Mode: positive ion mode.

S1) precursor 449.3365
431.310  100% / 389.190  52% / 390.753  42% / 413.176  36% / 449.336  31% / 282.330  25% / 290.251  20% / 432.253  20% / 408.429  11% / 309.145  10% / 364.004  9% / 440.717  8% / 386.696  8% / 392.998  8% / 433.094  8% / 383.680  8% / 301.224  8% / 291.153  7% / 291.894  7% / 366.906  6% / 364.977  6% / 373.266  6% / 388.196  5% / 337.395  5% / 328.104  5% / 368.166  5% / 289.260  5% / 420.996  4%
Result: Ion formula probably C26H45N2O4+. A better scan would help confirm this. Some main peaks are unassigned, so the spectrum may be mixed. It comes off at 764 s.

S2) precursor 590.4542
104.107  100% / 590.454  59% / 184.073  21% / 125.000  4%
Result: A weak lead: LPC O-24:2, C32H64NO6P, [M+H]+. Confidence 0.67. It comes off at 758 s.
Peak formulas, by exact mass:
590.454: C32H65NO6P+ (precursor)
184.073: C5H15NO4P+
104.107: C5H14NO+

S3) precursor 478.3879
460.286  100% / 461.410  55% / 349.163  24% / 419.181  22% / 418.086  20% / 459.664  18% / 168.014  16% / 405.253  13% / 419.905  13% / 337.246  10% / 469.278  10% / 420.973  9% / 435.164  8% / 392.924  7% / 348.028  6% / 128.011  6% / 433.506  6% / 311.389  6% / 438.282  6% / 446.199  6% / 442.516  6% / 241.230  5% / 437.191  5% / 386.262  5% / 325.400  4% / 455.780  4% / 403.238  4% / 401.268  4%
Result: Ion formula probably C29H52NO4+. A better scan would help confirm this. Some main peaks are unassigned, so the spectrum may be mixed. It comes off at 744 s.

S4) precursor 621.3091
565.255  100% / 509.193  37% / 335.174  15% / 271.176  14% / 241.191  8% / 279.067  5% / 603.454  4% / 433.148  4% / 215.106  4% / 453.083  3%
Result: The ion is C33H51O7P2+. A better scan would help confirm this. Some main peaks are unassigned, so the spectrum may be mixed. It comes off at 761 s.

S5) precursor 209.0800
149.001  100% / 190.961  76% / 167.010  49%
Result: Ion formula probably C11H13O4+. Some main peaks are unassigned, so the spectrum may be mixed. It comes off at 790 s.

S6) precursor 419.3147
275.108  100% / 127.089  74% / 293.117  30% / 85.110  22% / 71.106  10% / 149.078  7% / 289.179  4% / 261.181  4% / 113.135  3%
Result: The ion is C26H43O4+. A better scan would help confirm this. Some main peaks are unassigned, so the spectrum may be mixed. It comes off at 798 s.

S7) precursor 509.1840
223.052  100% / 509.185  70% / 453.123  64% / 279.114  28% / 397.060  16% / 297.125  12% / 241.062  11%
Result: Reads as metal adduct ion. Confidence 0.66. It comes off at 722 s.

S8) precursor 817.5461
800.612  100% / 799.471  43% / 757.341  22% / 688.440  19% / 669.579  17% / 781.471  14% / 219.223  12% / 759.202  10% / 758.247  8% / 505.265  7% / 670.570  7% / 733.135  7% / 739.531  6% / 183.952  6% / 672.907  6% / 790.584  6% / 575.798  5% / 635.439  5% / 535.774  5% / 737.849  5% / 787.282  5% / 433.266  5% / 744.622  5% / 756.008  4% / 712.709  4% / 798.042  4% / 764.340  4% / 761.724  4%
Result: Ion formula probably C48H73N4O7+. Another ion of the same compound would help confirm this. Some main peaks are unassigned, so the spectrum may be mixed. It comes off at 808 s.

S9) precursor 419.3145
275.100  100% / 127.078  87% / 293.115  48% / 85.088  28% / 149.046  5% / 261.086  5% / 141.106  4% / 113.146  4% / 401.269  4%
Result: Ion formula probably C26H43O4+. A better scan would help confirm this. Some main peaks are unassigned, so the spectrum may be mixed. It comes off at 776 s.

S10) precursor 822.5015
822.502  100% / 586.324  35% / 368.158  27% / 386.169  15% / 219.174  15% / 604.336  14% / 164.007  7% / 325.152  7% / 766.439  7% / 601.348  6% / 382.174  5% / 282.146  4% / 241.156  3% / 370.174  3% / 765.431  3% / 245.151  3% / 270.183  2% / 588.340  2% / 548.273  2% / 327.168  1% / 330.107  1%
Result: Ion C48H69N3NaO7+, likely [M+Na]+ of C48H69N3O7; structure open. Confidence 0.89. It comes off at 806 s.
Peak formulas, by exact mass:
822.502: C48H69N3NaO7+ (precursor)
766.439: C44H61N3NaO7+ loss of C4H8
601.348: C36H50NaO6+
382.174: C19H25N3NaO4+
370.174: C18H25N3NaO4+
368.158: C18H23N3NaO4+
325.152: C17H22N2NaO3+
282.146: C16H21NNaO2+
270.183: C16H25NNaO+
245.151: C14H22NaO2+
241.156: C15H22NaO+
219.174: C15H23O+
164.007: C4H3N3NaO3+
Structure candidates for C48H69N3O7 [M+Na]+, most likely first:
7% CC(C)(C)c1cc(Cn2c(=O)n(Cc3cc(C(C)(C)C)c(O)c(C(C)(C)C)c3)c(=O)n(Cc3cc(C(C)(C)C)c(O)c(C(C)(C)CO)c3)c2=O)cc(C(C)(C)C)c1O (in silico)
4% CC(C)(C)c1cc(Cn2c(=O)n(Cc3cc(C(C)(C)C)c(O)c(C(C)(C)C)c3)c(=O)n(C(O)c3cc(C(C)(C)C)c(O)c(C(C)(C)C)c3)c2=O)cc(C(C)(C)C)c1O (in silico)
4% CC(C)(C)c1cc(Cn2c(=O)n(Cc3cc(C(C)(C)C)c(O)c(C(C)(C)C)c3)c(=O)n(Cc3cc(C(C)(C)C)c(O)c(C(C)(C)C)c3O)c2=O)cc(C(C)(C)C)c1O (in silico)
85% none of these

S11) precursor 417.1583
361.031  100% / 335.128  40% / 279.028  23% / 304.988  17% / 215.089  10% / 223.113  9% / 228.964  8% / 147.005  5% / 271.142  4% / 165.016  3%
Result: Ion formula probably C19H31O6P2+. A better scan would help confirm this. Some main peaks are unassigned, so the spectrum may be mixed. It comes off at 753 s.

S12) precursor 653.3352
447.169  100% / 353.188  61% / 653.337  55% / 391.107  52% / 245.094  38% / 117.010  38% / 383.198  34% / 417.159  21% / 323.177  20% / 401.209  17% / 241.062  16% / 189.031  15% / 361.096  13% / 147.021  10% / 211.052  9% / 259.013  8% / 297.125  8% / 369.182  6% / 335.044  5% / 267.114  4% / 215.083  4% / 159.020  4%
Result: Ion formula probably C34H55O8P2+. Confidence 0.57. It comes off at 722 s.
Peak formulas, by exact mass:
653.337: C34H55O8P2+ (precursor)
447.169: C20H33O7P2+
417.159: C19H31O6P2+
391.107: C16H25O7P2+
383.198: C20H32O5P+
369.182: C19H30O5P+
361.096: C15H23O6P2+
335.044: C12H17O7P2+
323.177: C18H28O3P+
297.125: C15H22O4P+
267.114: C14H20O3P+
259.013: C6H13O7P2+
245.094: C11H18O4P+
241.062: C11H14O4P+
211.052: C10H12O3P+
189.031: C7H10O4P+
147.021: C5H8O3P+

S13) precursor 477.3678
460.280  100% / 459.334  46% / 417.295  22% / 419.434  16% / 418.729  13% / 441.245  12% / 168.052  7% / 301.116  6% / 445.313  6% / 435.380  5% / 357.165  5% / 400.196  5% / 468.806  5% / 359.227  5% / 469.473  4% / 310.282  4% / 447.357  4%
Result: Ion formula probably C28H49N2O4+. A better scan would help confirm this. Some main peaks are unassigned, so the spectrum may be mixed. It comes off at 783 s.

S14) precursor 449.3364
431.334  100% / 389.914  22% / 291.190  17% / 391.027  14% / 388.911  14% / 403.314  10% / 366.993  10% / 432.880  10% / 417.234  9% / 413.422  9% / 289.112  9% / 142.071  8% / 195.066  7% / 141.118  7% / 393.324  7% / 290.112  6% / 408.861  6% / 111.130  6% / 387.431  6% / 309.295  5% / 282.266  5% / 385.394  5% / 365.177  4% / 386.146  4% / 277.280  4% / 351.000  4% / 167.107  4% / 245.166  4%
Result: Ion formula probably C26H45N2O4+. Some main peaks are unassigned, so the spectrum may be mixed. It comes off at 739 s.

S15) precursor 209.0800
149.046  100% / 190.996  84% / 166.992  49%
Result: Probably not a sample metabolite as such: calcium adduct ion, CaC5H17N2O4+. A better scan would help confirm this. Confidence 0.72. It comes off at 754 s.

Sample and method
Sample origin: Homo sapiens
MS platform: LTQ Velos ETD
Preparation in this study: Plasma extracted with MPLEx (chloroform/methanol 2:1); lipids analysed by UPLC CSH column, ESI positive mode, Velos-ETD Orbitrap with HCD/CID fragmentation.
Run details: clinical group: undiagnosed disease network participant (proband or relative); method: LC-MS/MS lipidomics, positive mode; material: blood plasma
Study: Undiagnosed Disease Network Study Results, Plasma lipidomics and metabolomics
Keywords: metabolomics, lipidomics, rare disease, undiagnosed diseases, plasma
